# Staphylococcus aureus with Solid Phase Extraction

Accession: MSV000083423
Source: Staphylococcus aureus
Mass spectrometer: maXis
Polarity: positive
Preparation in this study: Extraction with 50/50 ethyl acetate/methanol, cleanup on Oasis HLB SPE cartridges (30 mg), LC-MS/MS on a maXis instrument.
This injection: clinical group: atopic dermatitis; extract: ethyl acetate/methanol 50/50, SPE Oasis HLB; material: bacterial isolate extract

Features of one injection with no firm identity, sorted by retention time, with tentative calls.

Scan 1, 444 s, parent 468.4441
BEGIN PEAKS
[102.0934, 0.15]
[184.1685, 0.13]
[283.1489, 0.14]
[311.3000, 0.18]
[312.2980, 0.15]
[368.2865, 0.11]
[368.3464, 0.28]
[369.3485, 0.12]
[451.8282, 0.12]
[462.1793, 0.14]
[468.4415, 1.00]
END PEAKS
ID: Composition C29H58NO3+; not identified further. A better scan would help confirm this.

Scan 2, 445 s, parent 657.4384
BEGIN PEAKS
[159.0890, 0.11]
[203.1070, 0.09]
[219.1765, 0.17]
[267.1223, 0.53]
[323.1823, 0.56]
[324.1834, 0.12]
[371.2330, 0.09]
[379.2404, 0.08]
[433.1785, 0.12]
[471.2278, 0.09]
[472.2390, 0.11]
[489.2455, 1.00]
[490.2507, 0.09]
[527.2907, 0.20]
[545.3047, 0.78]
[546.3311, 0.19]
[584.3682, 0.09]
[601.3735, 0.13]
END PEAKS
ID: [M+H]+ of C39H60O8; best candidate, uncertain: CC(C)(C)c1cc(CCC(=O)OCC(CO)(CO)COC(=O)CCc2cc(C(C)(C)C)c(O)c(C(C)(C)C)c2)cc(C(C)(C)C)c1O. A better scan would help confirm this. (p = 0.52).
Candidates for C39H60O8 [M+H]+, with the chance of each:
CC(C)(C)c1cc(CCC(=O)OCC(CO)(CO)COC(=O)CCc2cc(C(C)(C)C)c(O)c(C(C)(C)C)c2)cc(C(C)(C)C)c1O (52%)
CC(C)(C)c1cc(CCC(=O)OCC(C)(COC(=O)CCc2cc(C(C)(C)C)c(O)c(C(C)(C)C)c2)C(O)O)cc(C(C)(C)C)c1O (3%)
something else (45%)

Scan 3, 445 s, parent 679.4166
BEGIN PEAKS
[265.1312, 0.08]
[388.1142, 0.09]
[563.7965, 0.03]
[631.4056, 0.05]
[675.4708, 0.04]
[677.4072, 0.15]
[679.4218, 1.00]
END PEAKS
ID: Best ion formula, uncertain: C39H60NaO8+. Another ion of the same compound would help confirm this.

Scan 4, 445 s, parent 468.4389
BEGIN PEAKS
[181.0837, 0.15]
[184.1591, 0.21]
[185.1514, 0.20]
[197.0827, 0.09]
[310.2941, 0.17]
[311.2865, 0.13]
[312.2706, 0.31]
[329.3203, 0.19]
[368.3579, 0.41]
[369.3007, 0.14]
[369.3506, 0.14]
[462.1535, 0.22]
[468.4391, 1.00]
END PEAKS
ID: Composition C29H58NO3+; not identified further. A better scan would help confirm this. Some main peaks are unassigned, so the spectrum may be mixed.

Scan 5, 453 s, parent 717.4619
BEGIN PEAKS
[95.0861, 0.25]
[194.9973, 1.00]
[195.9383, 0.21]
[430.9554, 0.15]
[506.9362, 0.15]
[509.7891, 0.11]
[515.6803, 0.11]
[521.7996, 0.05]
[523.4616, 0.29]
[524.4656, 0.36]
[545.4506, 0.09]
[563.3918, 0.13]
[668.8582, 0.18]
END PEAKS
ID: Best ion formula, uncertain: C36H71NaO10P+. (p = 0.51)

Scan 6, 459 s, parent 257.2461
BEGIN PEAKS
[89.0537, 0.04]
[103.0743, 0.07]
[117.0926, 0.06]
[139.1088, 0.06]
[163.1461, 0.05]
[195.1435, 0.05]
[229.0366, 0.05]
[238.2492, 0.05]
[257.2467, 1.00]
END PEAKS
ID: Ion C16H33O2+, likely [M+H]+ of C16H32O2; structure open.

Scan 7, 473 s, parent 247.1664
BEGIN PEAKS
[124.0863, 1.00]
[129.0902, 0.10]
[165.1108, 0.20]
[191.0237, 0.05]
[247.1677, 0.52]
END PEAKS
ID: Composition C12H19N6+; not identified further. A better scan would help confirm this. (p = 0.97)

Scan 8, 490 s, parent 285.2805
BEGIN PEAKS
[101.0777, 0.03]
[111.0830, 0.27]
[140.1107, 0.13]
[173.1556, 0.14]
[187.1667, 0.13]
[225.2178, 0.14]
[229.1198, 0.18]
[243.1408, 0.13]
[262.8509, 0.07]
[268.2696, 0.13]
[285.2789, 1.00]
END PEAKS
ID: Composition C18H37O2+; not identified further. A better scan would help confirm this.
